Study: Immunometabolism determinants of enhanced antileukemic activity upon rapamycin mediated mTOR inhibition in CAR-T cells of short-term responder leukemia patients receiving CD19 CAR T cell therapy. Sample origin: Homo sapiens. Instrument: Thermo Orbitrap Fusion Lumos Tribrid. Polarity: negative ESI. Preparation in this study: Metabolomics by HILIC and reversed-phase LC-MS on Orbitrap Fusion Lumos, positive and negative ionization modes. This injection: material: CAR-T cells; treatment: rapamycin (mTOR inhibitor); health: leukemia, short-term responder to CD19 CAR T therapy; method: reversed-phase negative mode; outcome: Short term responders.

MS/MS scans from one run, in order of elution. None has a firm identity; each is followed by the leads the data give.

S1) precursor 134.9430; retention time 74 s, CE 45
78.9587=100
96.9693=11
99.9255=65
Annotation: Reads as inorganic or metal-containing ion. (p = 0.80) The spectrum may be mixed.

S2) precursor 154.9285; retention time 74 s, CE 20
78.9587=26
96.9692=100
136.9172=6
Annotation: Reads as inorganic or metal-containing ion. (p = 0.80)

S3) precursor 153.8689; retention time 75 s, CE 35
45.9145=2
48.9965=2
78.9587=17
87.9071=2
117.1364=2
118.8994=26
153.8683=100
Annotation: Reads as inorganic or metal-containing ion. (p = 0.65)

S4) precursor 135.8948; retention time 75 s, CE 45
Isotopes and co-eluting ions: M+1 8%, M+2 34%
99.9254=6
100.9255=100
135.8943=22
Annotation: Reads as inorganic or metal-containing ion. This scan alone may not settle the call. (p = 0.78)

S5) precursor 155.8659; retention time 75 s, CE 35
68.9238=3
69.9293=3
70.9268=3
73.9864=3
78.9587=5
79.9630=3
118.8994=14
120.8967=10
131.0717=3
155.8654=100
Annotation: Reads as inorganic or metal-containing ion. (p = 0.80)

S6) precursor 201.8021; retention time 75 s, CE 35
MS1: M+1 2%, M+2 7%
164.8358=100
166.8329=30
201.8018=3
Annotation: Reads as inorganic or metal-containing ion. (p = 0.80)

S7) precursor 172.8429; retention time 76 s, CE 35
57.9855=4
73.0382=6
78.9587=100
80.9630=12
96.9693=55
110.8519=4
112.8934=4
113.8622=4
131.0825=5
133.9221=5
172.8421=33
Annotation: Reads as inorganic or metal-containing ion. (p = 0.80)

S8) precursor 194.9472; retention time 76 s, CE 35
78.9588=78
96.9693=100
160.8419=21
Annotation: Reads as inorganic or metal-containing ion. (p = 0.80)

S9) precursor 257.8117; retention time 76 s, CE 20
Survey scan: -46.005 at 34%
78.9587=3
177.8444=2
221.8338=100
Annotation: Reads as inorganic or metal-containing ion. (p = 0.80)

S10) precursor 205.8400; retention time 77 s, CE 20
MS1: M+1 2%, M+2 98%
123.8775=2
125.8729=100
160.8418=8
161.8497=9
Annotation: Reads as inorganic or metal-containing ion. (p = 0.80)

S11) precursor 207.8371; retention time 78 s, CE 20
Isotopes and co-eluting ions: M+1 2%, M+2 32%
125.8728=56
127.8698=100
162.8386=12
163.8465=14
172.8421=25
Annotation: Reads as inorganic or metal-containing ion. (p = 0.80)

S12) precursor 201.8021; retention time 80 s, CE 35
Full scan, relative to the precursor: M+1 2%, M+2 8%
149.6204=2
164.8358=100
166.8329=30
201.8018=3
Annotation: Reads as inorganic or metal-containing ion. This scan alone may not settle the call. (p = 0.78)

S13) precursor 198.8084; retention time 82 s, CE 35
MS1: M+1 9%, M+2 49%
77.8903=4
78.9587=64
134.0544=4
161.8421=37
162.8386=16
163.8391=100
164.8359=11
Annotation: Reads as inorganic or metal-containing ion. (p = 0.80)

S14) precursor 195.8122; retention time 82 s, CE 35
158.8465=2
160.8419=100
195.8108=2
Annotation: Reads as inorganic or metal-containing ion. (p = 0.80)

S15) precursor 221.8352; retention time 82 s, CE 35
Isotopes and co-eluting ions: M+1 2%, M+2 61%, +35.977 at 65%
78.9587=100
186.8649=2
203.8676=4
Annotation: Reads as inorganic or metal-containing ion. (p = 0.80)
